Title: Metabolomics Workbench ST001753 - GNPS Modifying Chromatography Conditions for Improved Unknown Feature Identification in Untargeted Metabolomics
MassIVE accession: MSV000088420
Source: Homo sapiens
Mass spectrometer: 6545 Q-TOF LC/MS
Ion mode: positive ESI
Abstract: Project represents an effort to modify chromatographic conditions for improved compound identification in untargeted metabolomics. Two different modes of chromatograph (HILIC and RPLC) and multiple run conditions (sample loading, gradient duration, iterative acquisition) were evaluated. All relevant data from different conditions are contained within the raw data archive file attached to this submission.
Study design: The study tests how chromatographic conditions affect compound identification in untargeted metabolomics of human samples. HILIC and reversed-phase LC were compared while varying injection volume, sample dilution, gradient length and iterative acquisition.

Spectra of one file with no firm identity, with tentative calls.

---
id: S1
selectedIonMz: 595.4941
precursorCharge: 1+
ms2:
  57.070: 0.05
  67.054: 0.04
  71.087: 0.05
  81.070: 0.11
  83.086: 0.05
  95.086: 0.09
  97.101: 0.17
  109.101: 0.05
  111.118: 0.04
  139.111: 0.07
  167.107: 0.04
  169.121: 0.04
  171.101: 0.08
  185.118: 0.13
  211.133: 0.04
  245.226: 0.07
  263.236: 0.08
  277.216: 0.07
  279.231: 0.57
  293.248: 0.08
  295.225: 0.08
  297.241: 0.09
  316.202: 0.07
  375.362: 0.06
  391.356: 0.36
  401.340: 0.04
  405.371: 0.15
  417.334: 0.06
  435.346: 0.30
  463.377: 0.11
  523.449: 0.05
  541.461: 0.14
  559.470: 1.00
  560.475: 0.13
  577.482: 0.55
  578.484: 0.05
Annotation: Tentative composition C36H67O6+.
Candidates for C36H66O6 [M+H]+, with the chance of each: CCCCCCC1C=CC(CCCCCCCC(=O)O)C(C(O)C(O)CCCCCCCC(=O)O)C1CCCCCC (in silico) (10%) | CCCCCCC(O)CC=CCCCCCCC(C(=O)O)C(=CCCCCCCCCO)CCCCCCCC(=O)O (5%) | CCCCCCC(O)CC=CCCCCCCC(C(=O)O)C(=CCC(O)CCCCCC)CCCCCCCC(=O)O (4%) | none of these (81%)
Annotated peaks: m/z 57.070 C4H9+ | m/z 81.070 C6H9+ | m/z 83.086 C6H11+ | m/z 95.086 C7H11+ | m/z 97.101 C7H13+ | m/z 109.101 C8H13+ | m/z 139.111 C9H15O+ | m/z 167.107 C10H15O2+ | m/z 169.121 C10H17O2+ | m/z 171.101 C9H15O3+ | m/z 245.226 C18H29+ | m/z 263.236 C18H31O+ | m/z 277.216 C18H29O2+ | m/z 279.231 C18H31O2+ | m/z 295.225 C18H31O3+ | m/z 297.241 C18H33O3+ | m/z 375.362 C26H47O+ | m/z 391.356 C26H47O2+ | m/z 405.371 C27H49O2+ | m/z 435.346 C27H47O4+ | m/z 463.377 C29H51O4+ | m/z 523.449 C36H59O2+ (loss of H8O4) | m/z 541.461 C36H61O3+ (loss of 3 H2O) | m/z 559.470 C36H63O4+ (loss of 2 H2O) | m/z 577.482 C36H65O5+ (loss of H2O)

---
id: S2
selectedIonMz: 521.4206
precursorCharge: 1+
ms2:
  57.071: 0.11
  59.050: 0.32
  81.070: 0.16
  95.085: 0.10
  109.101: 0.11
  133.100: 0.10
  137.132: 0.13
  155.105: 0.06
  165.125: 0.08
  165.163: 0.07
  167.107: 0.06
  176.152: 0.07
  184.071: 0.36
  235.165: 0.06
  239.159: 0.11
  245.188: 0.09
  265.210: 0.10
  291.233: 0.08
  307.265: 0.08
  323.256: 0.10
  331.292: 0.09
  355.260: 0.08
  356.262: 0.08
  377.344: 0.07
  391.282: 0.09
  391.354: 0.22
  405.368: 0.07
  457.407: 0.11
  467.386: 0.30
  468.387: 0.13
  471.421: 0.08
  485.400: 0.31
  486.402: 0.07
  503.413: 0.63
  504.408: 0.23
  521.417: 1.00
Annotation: Precursor loses 2 H2O to 485.400. Low-mass fragments fit 165.163 C12H21+, 137.132 C10H17+, 133.100 C10H13+, 109.101 C8H13+, 95.085 C7H11+, 81.070 C6H9+. No confident formula. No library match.

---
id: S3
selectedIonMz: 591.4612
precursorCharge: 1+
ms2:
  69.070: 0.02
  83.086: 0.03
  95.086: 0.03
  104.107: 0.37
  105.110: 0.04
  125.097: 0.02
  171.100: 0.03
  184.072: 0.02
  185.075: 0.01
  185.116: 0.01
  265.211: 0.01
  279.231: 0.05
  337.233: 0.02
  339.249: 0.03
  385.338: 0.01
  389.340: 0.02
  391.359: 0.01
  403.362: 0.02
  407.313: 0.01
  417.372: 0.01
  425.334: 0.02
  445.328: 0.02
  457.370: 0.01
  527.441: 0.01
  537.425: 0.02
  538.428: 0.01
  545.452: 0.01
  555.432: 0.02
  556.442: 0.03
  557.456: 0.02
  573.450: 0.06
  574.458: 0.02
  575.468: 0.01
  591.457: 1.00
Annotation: Tentative composition C36H63O6+.

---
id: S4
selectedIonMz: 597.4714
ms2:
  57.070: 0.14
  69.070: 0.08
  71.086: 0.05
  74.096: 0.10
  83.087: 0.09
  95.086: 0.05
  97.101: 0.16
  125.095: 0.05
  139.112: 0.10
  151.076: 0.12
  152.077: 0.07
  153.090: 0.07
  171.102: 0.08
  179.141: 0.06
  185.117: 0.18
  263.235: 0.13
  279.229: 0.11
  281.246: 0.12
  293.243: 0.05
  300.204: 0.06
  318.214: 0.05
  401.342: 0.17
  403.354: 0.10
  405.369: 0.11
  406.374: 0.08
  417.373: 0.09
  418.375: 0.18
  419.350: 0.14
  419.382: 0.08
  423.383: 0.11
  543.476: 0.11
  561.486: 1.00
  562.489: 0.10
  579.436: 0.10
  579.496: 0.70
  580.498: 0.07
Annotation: Low-mass fragments fit 151.076 C9H11O2+, 139.112 C9H15O+, 97.101 C7H13+, 74.096 C4H12N+, 69.070 C5H9+, 57.070 C4H9+. No confident formula. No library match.

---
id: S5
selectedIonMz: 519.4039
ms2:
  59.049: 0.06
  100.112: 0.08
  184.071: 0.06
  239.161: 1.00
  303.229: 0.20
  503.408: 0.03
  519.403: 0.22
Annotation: Low-mass fragments fit 100.112 C6H14N+, 59.049 C3H7O+. No confident formula. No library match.

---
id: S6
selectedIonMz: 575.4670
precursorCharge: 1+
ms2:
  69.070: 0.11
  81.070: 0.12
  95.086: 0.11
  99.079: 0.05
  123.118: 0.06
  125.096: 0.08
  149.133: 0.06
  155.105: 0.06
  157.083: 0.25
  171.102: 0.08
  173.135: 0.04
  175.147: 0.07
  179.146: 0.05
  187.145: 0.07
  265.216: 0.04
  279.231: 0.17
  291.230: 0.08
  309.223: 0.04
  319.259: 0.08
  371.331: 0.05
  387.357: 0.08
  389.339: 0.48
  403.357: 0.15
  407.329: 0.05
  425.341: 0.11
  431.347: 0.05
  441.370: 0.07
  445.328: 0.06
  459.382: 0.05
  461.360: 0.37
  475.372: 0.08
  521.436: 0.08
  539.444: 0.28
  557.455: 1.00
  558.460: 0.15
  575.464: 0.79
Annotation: Tentative composition C36H63O5+.
Annotated peaks: m/z 69.070 C5H9+ | m/z 81.070 C6H9+ | m/z 95.086 C7H11+ | m/z 125.096 C8H13O+ | m/z 149.133 C11H17+ | m/z 171.102 C9H15O3+ | m/z 175.147 C13H19+ | m/z 265.216 C17H29O2+ | m/z 279.231 C18H31O2+ | m/z 371.331 C26H43O+ | m/z 389.339 C26H45O2+ | m/z 403.357 C27H47O2+ | m/z 441.370 C30H49O2+ | m/z 445.328 C28H45O4+ | m/z 459.382 C30H51O3+ | m/z 461.360 C29H49O4+ | m/z 521.436 C36H57O2+ (loss of 3 H2O) | m/z 539.444 C36H59O3+ (loss of 2 H2O) | m/z 557.455 C36H61O4+ (loss of H2O) | m/z 575.464 C36H63O5+ precursor

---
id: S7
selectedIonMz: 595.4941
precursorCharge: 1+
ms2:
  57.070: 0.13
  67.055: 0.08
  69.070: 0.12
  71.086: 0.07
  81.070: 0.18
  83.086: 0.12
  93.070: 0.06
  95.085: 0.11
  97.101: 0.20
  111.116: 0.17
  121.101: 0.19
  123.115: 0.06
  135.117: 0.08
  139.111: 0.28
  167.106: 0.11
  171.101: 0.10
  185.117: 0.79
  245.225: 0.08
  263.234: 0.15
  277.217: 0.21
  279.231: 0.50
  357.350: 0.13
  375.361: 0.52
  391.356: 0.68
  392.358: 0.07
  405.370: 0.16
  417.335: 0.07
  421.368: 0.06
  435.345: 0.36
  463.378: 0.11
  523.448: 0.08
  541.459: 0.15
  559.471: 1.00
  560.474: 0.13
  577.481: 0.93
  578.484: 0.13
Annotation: Likely formula C36H66O6 ([M+H]+, ion C36H67O6+).
Candidates for C36H66O6 [M+H]+, with the chance of each: CCCCCCC1C=CC(CCCCCCCC(=O)O)C(C(O)C(O)CCCCCCCC(=O)O)C1CCCCCC (in silico) (10%) | CCCCCCC(O)CC=CCCCCCCC(C(=O)O)C(=CCCCCCCCCO)CCCCCCCC(=O)O (5%) | CCCCCCC(O)CC=CCCCCCCC(C(=O)O)C(=CCC(O)CCCCCC)CCCCCCCC(=O)O (4%) | none of these (81%)
Annotated peaks: m/z 57.070 C4H9+ | m/z 67.055 C5H7+ | m/z 69.070 C5H9+ | m/z 71.086 C5H11+ | m/z 81.070 C6H9+ | m/z 83.086 C6H11+ | m/z 93.070 C7H9+ | m/z 95.085 C7H11+ | m/z 97.101 C7H13+ | m/z 111.116 C8H15+ | m/z 121.101 C9H13+ | m/z 135.117 C10H15+ | m/z 139.111 C9H15O+ | m/z 167.106 C10H15O2+ | m/z 171.101 C9H15O3+ | m/z 185.117 C10H17O3+ | m/z 245.225 C18H29+ | m/z 277.217 C18H29O2+ | m/z 279.231 C18H31O2+ | m/z 357.350 C26H45+ | m/z 375.361 C26H47O+ | m/z 391.356 C26H47O2+ | m/z 421.368 C27H49O3+ | m/z 435.345 C27H47O4+ | m/z 463.378 C29H51O4+ | m/z 523.448 C36H59O2+ (loss of H8O4) | m/z 541.459 C36H61O3+ (loss of 3 H2O) | m/z 559.471 C36H63O4+ (loss of 2 H2O) | m/z 577.481 C36H65O5+ (loss of H2O)

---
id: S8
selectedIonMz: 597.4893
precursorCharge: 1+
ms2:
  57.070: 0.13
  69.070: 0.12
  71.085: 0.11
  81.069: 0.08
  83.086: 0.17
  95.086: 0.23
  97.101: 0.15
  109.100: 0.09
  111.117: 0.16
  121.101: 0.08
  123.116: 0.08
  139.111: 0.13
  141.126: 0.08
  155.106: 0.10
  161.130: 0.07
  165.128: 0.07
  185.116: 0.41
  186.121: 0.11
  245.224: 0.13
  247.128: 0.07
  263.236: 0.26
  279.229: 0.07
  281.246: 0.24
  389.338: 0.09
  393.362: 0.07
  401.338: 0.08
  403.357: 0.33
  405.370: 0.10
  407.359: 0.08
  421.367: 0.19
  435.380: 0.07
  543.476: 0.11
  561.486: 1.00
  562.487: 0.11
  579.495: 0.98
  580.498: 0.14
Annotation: Low-mass fragments fit 123.116 C9H15+, 121.101 C9H13+, 111.117 C8H15+, 97.101 C7H13+, 95.086 C7H11+, 81.069 C6H9+, 71.085 C5H11+, 69.070 C5H9+, 57.070 C4H9+. No confident formula. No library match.

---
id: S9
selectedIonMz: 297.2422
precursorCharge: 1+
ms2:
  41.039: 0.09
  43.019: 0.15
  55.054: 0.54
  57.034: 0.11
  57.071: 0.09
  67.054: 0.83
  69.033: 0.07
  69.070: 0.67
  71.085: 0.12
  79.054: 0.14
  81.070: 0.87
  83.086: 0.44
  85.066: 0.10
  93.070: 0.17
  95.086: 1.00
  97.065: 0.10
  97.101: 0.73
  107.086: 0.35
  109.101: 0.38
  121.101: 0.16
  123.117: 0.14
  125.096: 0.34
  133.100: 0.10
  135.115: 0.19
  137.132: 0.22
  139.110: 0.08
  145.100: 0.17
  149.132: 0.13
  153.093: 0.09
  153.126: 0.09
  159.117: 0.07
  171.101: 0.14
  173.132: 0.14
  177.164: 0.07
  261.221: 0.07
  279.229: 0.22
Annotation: A weak lead: FA 18:1;O2, C18H34O4, [M+H-H2O]+.
Annotated peaks: m/z 41.039 C3H5+ | m/z 43.019 C2H3O+ | m/z 55.054 C4H7+ | m/z 57.034 C3H5O+ | m/z 57.071 C4H9+ | m/z 67.054 C5H7+ | m/z 69.033 C4H5O+ | m/z 69.070 C5H9+ | m/z 71.085 C5H11+ | m/z 79.054 C6H7+ | m/z 81.070 C6H9+ | m/z 83.086 C6H11+ | m/z 93.070 C7H9+ | m/z 95.086 C7H11+ | m/z 97.065 C6H9O+ | m/z 97.101 C7H13+ | m/z 107.086 C8H11+ | m/z 109.101 C8H13+ | m/z 121.101 C9H13+ | m/z 123.117 C9H15+ | m/z 125.096 C8H13O+ | m/z 133.100 C10H13+ | m/z 137.132 C10H17+ | m/z 145.100 C11H13+ | m/z 149.132 C11H17+ | m/z 159.117 C12H15+ | m/z 171.101 C9H15O3+ | m/z 261.221 C18H29O+ (loss of 2 H2O)

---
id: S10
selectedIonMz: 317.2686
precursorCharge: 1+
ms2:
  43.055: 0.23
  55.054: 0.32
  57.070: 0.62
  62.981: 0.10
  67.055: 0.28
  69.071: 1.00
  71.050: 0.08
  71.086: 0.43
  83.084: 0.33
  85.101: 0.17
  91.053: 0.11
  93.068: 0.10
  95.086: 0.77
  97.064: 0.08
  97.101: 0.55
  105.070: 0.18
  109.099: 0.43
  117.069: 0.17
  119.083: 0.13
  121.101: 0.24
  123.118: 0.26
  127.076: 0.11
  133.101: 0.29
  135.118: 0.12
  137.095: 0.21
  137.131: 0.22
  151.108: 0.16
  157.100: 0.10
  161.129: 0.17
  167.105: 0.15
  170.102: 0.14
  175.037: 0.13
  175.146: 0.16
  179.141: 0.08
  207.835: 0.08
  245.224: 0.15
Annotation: Likely 9,10-Dihydroxystearic acid, CCCCCCCCC(O)C(O)CCCCCCCC(=O)O or a close isomer (C18H36O4, [M+H]+). Class: Fatty Acyls.
Annotated peaks: m/z 43.055 C3H7+ | m/z 55.054 C4H7+ | m/z 57.070 C4H9+ | m/z 67.055 C5H7+ | m/z 69.071 C5H9+ | m/z 71.086 C5H11+ | m/z 85.101 C6H13+ | m/z 91.053 C7H7+ | m/z 97.064 C6H9O+ | m/z 97.101 C7H13+ | m/z 105.070 C8H9+ | m/z 117.069 C9H9+ | m/z 121.101 C9H13+ | m/z 133.101 C10H13+ | m/z 137.095 C9H13O+ | m/z 167.105 C10H15O2+

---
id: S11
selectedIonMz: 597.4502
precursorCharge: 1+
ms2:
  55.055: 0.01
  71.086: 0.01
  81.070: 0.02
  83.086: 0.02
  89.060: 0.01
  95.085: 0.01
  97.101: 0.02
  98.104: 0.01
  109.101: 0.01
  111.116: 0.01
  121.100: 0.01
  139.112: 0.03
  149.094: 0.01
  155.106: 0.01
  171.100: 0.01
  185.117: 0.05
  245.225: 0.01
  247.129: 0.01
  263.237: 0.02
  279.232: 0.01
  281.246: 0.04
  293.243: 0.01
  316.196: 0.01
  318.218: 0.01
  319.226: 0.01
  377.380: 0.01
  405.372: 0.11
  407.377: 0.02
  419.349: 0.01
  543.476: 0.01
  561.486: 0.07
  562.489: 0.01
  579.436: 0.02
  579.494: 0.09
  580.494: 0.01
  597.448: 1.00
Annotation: Low-mass fragments fit 155.106 C9H15O2+, 121.100 C9H13+, 111.116 C8H15+, 109.101 C8H13+, 97.101 C7H13+, 95.085 C7H11+, 89.060 C4H9O2+, 81.070 C6H9+, 71.086 C5H11+. No confident formula. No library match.

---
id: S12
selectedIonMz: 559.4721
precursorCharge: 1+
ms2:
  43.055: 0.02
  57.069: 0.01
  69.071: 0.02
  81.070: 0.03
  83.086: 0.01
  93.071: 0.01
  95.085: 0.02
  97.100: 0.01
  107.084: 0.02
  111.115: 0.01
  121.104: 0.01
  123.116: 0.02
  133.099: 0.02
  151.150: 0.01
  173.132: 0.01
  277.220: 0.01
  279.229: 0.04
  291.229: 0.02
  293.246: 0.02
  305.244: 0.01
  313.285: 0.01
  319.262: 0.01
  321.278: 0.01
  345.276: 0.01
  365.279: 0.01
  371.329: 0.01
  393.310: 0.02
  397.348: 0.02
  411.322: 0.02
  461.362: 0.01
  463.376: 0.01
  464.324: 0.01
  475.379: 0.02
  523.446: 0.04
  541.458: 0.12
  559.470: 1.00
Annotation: Tentative composition C36H63O4+.
Annotated peaks: m/z 43.055 C3H7+ | m/z 57.069 C4H9+ | m/z 69.071 C5H9+ | m/z 81.070 C6H9+ | m/z 83.086 C6H11+ | m/z 95.085 C7H11+ | m/z 97.100 C7H13+ | m/z 123.116 C9H15+ | m/z 173.132 C13H17+ | m/z 293.246 C19H33O2+ | m/z 319.262 C21H35O2+ | m/z 321.278 C21H37O2+ | m/z 371.329 C26H43O+ | m/z 461.362 C29H49O4+ (loss of C7H14) | m/z 463.376 C29H51O4+ (loss of C7H12) | m/z 475.379 C30H51O4+ (loss of C6H12) | m/z 541.458 C36H61O3+ (loss of H2O) | m/z 559.470 C36H63O4+ precursor

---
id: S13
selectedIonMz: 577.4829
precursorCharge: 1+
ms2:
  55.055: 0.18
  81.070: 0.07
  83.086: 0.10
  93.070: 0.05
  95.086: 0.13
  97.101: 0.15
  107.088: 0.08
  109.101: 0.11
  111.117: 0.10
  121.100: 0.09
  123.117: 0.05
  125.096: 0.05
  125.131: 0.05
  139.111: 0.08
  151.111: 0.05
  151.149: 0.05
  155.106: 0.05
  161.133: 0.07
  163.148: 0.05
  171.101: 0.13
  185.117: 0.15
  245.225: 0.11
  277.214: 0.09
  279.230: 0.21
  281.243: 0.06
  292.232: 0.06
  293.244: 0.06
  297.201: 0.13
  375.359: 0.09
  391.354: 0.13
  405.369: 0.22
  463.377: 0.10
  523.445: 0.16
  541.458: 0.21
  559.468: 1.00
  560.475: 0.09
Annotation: Tentative composition C36H65O5+.

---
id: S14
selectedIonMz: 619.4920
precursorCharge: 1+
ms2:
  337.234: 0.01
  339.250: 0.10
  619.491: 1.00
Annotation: Tentative composition C36H68NaO6+.
Annotated peaks: m/z 337.234 C18H34NaO4+ | m/z 339.250 C18H36NaO4+ | m/z 619.491 C36H68NaO6+ precursor

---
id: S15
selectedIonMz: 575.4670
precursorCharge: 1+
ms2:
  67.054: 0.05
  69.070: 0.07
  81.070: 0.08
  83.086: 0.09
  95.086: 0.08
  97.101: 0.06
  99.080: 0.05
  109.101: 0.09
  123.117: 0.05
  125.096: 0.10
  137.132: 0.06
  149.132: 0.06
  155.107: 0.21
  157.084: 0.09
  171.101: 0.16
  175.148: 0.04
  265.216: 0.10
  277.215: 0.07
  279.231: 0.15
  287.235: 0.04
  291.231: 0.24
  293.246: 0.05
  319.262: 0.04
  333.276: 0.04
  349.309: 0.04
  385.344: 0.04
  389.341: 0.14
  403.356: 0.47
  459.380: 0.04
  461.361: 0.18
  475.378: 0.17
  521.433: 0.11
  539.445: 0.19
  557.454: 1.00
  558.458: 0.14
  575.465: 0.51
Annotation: Tentative composition C36H63O5+.
Annotated peaks: m/z 67.054 C5H7+ | m/z 69.070 C5H9+ | m/z 81.070 C6H9+ | m/z 83.086 C6H11+ | m/z 95.086 C7H11+ | m/z 97.101 C7H13+ | m/z 99.080 C6H11O+ | m/z 109.101 C8H13+ | m/z 123.117 C9H15+ | m/z 125.096 C8H13O+ | m/z 137.132 C10H17+ | m/z 149.132 C11H17+ | m/z 155.107 C9H15O2+ | m/z 171.101 C9H15O3+ | m/z 175.148 C13H19+ | m/z 265.216 C17H29O2+ | m/z 277.215 C18H29O2+ | m/z 279.231 C18H31O2+ | m/z 287.235 C20H31O+ | m/z 291.231 C19H31O2+ | m/z 293.246 C19H33O2+ | m/z 349.309 C23H41O2+ | m/z 389.341 C26H45O2+ | m/z 403.356 C27H47O2+ | m/z 461.361 C29H49O4+ | m/z 475.378 C30H51O4+ | m/z 521.433 C36H57O2+ (loss of 3 H2O) | m/z 539.445 C36H59O3+ (loss of 2 H2O) | m/z 557.454 C36H61O4+ (loss of H2O) | m/z 575.465 C36H63O5+ precursor

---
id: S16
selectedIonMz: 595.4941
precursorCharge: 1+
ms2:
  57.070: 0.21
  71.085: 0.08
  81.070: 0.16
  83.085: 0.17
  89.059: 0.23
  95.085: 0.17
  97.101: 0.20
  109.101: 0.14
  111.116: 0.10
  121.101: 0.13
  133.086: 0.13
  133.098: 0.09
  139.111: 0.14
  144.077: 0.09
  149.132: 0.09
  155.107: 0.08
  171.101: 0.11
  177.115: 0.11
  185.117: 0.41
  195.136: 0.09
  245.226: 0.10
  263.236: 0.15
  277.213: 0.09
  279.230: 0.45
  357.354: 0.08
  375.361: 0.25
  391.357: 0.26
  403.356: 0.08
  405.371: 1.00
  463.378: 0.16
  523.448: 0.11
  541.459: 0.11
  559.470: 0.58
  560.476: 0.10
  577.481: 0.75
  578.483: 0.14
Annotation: Tentative composition C36H67O6+.
Candidates for C36H66O6 [M+H]+, with the chance of each: CCCCCCC1C=CC(CCCCCCCC(=O)O)C(C(O)C(O)CCCCCCCC(=O)O)C1CCCCCC (in silico) (13%) | CCCCCCC(O)CC=CCCCCCCC(C(=O)O)C(=CCC(O)CCCCCC)CCCCCCCC(=O)O (4%) | CCCCCCC(O)CC=CCCCCCCC(C(=O)O)C(=CCCCCCCCCO)CCCCCCCC(=O)O (4%) | none of these (79%)
Annotated peaks: m/z 57.070 C4H9+ | m/z 71.085 C5H11+ | m/z 81.070 C6H9+ | m/z 83.085 C6H11+ | m/z 95.085 C7H11+ | m/z 97.101 C7H13+ | m/z 109.101 C8H13+ | m/z 111.116 C8H15+ | m/z 121.101 C9H13+ | m/z 139.111 C9H15O+ | m/z 149.132 C11H17+ | m/z 155.107 C9H15O2+ | m/z 171.101 C9H15O3+ | m/z 185.117 C10H17O3+ | m/z 245.226 C18H29+ | m/z 263.236 C18H31O+ | m/z 375.361 C26H47O+ | m/z 391.357 C26H47O2+ | m/z 403.356 C27H47O2+ | m/z 405.371 C27H49O2+ | m/z 463.378 C29H51O4+ | m/z 523.448 C36H59O2+ (loss of H8O4) | m/z 541.459 C36H61O3+ (loss of 3 H2O) | m/z 559.470 C36H63O4+ (loss of 2 H2O) | m/z 577.481 C36H65O5+ (loss of H2O)
